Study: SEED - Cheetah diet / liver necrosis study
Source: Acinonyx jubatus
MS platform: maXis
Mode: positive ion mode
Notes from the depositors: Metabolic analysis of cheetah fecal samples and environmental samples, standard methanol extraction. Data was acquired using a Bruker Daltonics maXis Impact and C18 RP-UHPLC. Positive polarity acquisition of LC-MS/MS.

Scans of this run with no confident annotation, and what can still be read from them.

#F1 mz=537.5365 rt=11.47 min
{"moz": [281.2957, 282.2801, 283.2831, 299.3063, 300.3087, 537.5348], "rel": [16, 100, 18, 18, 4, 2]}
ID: Tentatively N-[2-(hexadecanoylamino)ethyl]hexadecanamide, CCCCCCCCCCCCCCCC(=O)NCCNC(=O)CCCCCCCCCCCCCCC or a related isomer (C34H68N2O2, [M+H]+).
Annotated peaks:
  m/z 281.2957 C18H37N2+
  m/z 282.2801 C18H36NO+
  m/z 299.3063 C18H39N2O+
  m/z 537.5348 C34H69N2O2+ precursor
Structure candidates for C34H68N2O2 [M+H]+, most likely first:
  N-[2-(hexadecanoylamino)ethyl]hexadecanamide, CCCCCCCCCCCCCCCC(=O)NCCNC(=O)CCCCCCCCCCCCCCC, p=0.68
  not listed, p=0.32

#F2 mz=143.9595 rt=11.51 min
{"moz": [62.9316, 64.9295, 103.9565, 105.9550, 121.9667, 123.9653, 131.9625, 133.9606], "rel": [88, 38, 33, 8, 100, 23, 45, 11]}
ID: Reads as inorganic or metal-containing ion.

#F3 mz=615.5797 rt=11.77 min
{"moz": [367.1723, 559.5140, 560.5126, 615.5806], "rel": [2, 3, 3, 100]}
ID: Reads as inorganic or metal-containing ion. This scan alone may not settle the call.

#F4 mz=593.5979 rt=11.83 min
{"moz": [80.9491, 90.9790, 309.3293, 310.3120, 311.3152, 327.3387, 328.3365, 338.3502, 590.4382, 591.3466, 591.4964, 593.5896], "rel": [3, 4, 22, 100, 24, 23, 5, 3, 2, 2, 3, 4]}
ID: Likely CCCCCCCCCCCCCCCCCC(=O)NCCNC(=O)CCCCCCCCCCCCCCCCC or a close isomer (C38H76N2O2, [M+H]+).
Annotated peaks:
  m/z 309.3293 C20H41N2+
  m/z 310.3120 C20H40NO+
  m/z 327.3387 C20H43N2O+
Structure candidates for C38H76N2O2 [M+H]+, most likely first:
  CCCCCCCCCCCCCCCCCC(=O)NCCNC(=O)CCCCCCCCCCCCCCCCC, p=0.75
  not listed, p=0.25

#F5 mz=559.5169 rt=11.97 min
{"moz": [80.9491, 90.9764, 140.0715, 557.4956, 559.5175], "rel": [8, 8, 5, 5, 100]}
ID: Reads as inorganic or metal-containing ion. This scan alone may not settle the call.

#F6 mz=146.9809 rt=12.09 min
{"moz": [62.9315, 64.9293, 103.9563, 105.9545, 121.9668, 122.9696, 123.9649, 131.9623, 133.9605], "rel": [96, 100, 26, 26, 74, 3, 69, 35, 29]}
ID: Reads as inorganic or metal-containing ion.

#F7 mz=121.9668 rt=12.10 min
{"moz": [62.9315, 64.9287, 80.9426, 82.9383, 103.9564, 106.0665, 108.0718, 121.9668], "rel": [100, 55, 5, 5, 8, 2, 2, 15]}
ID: Reads as inorganic or metal-containing ion.

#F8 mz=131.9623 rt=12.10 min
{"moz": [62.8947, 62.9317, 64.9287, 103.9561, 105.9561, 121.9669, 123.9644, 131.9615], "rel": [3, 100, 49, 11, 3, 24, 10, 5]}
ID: Reads as inorganic or metal-containing ion.

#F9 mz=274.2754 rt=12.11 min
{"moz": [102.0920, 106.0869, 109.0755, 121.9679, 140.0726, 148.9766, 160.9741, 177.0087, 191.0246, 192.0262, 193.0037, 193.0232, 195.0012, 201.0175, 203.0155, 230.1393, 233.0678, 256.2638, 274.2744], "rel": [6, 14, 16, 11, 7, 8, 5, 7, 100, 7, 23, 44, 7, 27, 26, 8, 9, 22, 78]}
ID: Tentative composition C16H36NO2+. Some main peaks are unassigned, so the spectrum may be mixed.

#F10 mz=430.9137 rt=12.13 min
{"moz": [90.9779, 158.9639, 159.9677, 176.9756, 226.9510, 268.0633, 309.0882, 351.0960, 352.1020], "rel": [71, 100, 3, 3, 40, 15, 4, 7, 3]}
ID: Reads as inorganic or metal-containing ion.

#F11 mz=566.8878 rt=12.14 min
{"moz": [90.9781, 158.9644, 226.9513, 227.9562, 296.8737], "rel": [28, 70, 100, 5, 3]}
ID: Reads as inorganic or metal-containing ion.

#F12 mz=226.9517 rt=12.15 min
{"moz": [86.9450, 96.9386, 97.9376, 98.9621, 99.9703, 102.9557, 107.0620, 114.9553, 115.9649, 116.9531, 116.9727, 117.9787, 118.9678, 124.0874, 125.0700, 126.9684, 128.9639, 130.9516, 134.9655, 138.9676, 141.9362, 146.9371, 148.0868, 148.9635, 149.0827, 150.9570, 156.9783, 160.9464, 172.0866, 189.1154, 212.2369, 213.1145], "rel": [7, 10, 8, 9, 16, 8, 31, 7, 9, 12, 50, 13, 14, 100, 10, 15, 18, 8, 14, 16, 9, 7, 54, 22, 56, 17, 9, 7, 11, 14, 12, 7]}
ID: Reads as inorganic or metal-containing ion. This scan alone may not settle the call.

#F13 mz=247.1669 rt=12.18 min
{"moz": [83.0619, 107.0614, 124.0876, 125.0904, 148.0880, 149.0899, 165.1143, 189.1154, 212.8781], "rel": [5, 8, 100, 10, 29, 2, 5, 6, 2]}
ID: Tentative composition C12H19N6+.
Annotated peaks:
  m/z 107.0614 C6H7N2+
  m/z 124.0876 C6H10N3+
  m/z 148.0880 C8H10N3+
  m/z 165.1143 C8H13N4+
  m/z 189.1154 C10H13N4+

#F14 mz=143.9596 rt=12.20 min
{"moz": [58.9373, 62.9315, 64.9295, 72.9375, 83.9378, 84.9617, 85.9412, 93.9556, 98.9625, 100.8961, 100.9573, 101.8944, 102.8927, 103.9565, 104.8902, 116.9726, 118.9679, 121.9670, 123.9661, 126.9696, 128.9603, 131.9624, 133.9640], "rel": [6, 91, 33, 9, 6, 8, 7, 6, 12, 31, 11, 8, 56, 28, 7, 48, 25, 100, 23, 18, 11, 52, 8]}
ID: Reads as inorganic or metal-containing ion.

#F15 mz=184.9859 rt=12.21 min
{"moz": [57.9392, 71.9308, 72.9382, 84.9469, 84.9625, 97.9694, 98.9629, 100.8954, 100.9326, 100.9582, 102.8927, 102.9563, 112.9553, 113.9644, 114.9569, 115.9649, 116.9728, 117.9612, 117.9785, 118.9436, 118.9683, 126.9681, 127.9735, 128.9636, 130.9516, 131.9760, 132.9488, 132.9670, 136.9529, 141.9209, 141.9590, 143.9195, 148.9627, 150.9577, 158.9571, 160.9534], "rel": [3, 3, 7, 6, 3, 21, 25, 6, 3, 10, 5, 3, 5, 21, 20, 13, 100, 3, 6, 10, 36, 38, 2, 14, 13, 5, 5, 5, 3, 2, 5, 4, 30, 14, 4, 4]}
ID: Reads as inorganic or metal-containing ion.

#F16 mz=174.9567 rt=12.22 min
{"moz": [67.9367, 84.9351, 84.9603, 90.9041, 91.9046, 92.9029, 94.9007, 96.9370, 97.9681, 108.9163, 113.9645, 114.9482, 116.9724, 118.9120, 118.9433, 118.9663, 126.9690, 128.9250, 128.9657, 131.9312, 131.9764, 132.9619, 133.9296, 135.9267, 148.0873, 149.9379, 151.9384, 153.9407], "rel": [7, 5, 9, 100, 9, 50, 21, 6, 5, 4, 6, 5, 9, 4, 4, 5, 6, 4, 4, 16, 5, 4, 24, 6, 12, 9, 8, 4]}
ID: Reads as inorganic or metal-containing ion.
